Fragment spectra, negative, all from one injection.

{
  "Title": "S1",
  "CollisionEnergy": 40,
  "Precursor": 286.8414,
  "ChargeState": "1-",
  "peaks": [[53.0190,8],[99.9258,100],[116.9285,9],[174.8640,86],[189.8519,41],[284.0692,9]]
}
Likely inorganic or metal-containing ion. (p = 0.80). Eluted at 16.9 min.

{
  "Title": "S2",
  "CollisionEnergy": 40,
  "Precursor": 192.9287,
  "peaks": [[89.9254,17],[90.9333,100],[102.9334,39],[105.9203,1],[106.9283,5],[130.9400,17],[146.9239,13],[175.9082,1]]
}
Likely inorganic or metal-containing ion. (p = 0.80). Eluted at 17.0 min.

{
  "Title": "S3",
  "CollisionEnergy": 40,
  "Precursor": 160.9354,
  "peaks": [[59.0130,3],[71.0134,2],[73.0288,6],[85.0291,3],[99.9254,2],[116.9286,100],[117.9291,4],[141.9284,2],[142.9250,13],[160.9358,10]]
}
Likely inorganic or metal-containing ion. (p = 0.80). Eluted at 17.0 min.

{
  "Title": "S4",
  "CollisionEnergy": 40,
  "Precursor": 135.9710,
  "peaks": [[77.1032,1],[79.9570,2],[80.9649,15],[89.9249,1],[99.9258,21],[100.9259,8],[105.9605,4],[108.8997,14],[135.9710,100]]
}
Losses from the precursor: CH2O to 105.9605. Ion C2H2NO4S-, likely [M-H]- of C2H3NO4S; structure open. Eluted at 17.0 min.

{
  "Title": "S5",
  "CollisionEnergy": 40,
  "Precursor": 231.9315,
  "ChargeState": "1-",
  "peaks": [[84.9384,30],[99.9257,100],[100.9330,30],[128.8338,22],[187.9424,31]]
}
Likely inorganic or metal-containing ion. (p = 0.65). Eluted at 17.0 min.

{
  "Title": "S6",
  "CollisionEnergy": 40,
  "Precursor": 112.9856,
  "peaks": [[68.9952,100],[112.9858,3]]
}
Losses from the precursor: CO2 to 68.9952. Ion C2F3O2-, likely [M-H]- of C2HF3O2; structure open. This scan alone may not settle the call. (p = 0.83). Eluted at 17.0 min.
Candidates for C2HF3O2 [M-H]-, with the chance of each: Trifluoroacetic acid, O=C(O)C(F)(F)F (24%); 2,2-difluoro-2-hydroxyacetyl fluoride, O=C(F)C(O)(F)F (5%); not listed (71%)

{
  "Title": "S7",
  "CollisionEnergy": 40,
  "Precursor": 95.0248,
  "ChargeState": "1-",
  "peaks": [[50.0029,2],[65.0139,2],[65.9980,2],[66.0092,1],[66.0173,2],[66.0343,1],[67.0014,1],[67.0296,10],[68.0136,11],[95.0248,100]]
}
Losses from the precursor: HCN to 68.0136, CO to 67.0296, CH2O to 65.0139, CH3NO to 50.0029. Formula: undetermined. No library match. Eluted at 17.0 min.

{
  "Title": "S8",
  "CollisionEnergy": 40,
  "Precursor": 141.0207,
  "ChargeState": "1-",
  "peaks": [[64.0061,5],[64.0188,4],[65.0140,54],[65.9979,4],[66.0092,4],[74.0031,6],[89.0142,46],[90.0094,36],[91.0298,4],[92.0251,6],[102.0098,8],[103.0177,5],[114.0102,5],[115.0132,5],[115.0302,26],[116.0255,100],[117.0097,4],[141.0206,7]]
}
The ion is C7HN4-. Another ion of the same compound would help confirm this. Eluted at 17.0 min.

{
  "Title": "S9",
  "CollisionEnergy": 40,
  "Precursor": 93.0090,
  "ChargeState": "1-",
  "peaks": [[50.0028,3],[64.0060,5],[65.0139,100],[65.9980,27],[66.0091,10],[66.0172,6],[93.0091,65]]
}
Losses from the precursor: HCN to 65.9980, CO to 65.0139. Ion C4HN2O-, likely [M-H]- of C4H2N2O; structure open. This scan alone may not settle the call. (p = 0.87). Eluted at 17.1 min.
Candidates for C4H2N2O [M-H]-, with the chance of each: 2-(hydroxymethylidene)propanedinitrile, N#CC(C#N)=CO (32%); not listed (68%)

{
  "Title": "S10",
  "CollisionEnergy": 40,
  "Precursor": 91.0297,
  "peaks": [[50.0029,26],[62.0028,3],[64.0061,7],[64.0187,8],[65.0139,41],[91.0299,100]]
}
Losses from the precursor: HCN to 64.0187. Tentative composition C5H3N2-. (p = 0.67). Eluted at 17.1 min.
Candidates for C5H4N2 [M-H]-, with the chance of each: Pyrrole-2-carbonitrile, N#Cc1ccc[nH]1 (10%); cyclopropane-1,1-dicarbonitrile, N#CC1(C#N)CC1 (4%); 2-ethylidenepropanedinitrile, CC=C(C#N)C#N (4%); not listed (82%)

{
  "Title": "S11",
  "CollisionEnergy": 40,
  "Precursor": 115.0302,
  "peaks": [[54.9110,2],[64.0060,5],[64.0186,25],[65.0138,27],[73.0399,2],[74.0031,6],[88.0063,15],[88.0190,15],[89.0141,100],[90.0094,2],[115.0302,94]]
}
Losses from the precursor: HCN to 88.0190. Ion C7H3N2-, likely [M-H]- of C7H4N2; structure open. (p = 0.74). Eluted at 17.1 min.

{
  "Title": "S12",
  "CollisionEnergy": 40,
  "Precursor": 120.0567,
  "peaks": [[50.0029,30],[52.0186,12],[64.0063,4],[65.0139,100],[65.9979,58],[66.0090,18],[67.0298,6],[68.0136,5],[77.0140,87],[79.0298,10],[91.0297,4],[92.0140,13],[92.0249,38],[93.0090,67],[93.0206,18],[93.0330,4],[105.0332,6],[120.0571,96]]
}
Losses from the precursor: C2H4 to 92.0249. Ion C6H6N3-, likely [M-H]- of C6H7N3; structure open. (p = 0.87) The spectrum may be mixed. Eluted at 17.1 min.

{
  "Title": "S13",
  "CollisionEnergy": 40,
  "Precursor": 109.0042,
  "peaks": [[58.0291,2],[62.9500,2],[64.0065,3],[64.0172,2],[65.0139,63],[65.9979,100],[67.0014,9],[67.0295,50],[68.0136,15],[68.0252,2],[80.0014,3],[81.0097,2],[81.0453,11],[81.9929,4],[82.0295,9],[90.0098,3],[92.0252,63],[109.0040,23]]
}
Losses from the precursor: HNCO to 65.9979, CO2 to 65.0139. Tentative composition C4HN2O2-. (p = 0.68) The spectrum may be mixed. Eluted at 17.1 min.

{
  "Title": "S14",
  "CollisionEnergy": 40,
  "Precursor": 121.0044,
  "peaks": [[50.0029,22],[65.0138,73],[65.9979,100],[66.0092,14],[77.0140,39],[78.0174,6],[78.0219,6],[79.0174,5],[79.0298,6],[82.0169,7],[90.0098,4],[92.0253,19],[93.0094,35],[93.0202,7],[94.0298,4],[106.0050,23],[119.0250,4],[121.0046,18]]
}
Losses from the precursor: CO to 93.0094, CO2 to 77.0140. Ion C5HN2O2-, likely [M-H]- of C5H2N2O2; structure open. (p = 0.76) The spectrum may be mixed. Eluted at 17.1 min.

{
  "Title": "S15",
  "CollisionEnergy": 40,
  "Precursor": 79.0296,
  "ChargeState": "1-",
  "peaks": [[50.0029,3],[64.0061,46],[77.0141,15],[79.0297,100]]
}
Tentative composition C4H3N2-. (p = 0.73). Eluted at 17.1 min.

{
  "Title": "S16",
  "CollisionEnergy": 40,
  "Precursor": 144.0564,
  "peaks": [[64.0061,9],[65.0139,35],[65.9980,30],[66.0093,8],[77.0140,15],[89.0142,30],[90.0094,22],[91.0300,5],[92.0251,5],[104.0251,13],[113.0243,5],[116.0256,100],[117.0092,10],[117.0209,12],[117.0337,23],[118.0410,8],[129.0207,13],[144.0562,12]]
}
Losses from the precursor: C2H4 to 116.0256. Formula: undetermined. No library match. The spectrum may be mixed. Eluted at 17.1 min.

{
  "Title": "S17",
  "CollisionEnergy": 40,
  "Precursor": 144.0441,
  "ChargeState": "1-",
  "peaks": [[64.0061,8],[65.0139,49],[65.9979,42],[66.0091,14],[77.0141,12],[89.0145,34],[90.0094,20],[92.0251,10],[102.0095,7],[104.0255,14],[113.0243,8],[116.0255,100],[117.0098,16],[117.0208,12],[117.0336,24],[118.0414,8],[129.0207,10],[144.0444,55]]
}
Losses from the precursor: HCN to 117.0336, C6H6 to 65.9979. Formula: undetermined. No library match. Eluted at 17.1 min.

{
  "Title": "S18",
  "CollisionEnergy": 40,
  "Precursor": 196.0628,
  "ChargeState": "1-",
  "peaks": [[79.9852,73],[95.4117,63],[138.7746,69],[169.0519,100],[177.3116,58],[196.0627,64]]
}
Losses from the precursor: HCN to 169.0519. The ion is C10H6N5-. This scan alone may not settle the call. Some main peaks are unassigned, so the spectrum may be mixed. The spectrum may be mixed. Eluted at 17.1 min.

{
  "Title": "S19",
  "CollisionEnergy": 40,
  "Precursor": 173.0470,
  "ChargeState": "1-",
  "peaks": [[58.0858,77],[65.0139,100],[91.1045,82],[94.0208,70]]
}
The ion is C8H5N4O-. This scan alone may not settle the call. Some main peaks are unassigned, so the spectrum may be mixed. Eluted at 17.1 min.

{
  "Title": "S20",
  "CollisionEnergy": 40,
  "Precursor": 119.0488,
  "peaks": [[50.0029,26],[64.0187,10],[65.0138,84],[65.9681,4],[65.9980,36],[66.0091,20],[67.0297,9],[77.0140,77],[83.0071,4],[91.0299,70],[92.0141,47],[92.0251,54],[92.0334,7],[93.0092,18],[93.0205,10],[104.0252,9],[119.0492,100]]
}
Formula: undetermined. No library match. Eluted at 17.1 min.

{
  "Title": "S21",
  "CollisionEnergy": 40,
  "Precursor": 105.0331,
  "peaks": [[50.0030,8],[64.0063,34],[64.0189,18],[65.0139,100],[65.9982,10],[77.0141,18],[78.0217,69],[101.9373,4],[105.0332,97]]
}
Losses from the precursor: HCN to 78.0217. Formula: undetermined. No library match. Eluted at 17.1 min.

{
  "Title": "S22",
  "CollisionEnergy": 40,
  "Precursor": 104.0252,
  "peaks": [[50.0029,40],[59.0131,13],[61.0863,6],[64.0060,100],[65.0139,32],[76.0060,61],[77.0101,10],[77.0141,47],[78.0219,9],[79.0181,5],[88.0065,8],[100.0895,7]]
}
Losses from the precursor: HCN to 77.0141. Ion C5H2N3-, likely [M-H-H2O]- of C5H5N3O; structure open. Another ion of the same compound would help confirm this. (p = 0.77). Eluted at 17.1 min.

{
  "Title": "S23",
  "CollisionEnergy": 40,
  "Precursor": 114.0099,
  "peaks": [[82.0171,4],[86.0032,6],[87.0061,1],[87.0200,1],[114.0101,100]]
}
Tentative composition C6N3-. Another ion of the same compound would help confirm this. Eluted at 17.1 min.

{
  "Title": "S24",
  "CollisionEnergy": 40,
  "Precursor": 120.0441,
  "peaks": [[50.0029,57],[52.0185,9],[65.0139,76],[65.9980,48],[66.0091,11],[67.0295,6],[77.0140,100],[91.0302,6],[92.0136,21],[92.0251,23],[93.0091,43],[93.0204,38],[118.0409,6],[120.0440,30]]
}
Formula: undetermined. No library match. The spectrum may be mixed. Eluted at 17.1 min.

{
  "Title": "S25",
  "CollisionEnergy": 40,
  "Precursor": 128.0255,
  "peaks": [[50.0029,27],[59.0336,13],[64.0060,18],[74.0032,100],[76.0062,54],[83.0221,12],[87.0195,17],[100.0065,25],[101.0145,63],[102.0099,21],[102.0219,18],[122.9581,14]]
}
Losses from the precursor: HCN to 101.0145. Ion C7H2N3-, likely [M-H]- of C7H3N3; structure open. (p = 0.77). Eluted at 17.2 min.

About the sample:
Sample origin: Canis lupus familiaris
Instrument: Thermo Q Exactive Orbitrap
Sample: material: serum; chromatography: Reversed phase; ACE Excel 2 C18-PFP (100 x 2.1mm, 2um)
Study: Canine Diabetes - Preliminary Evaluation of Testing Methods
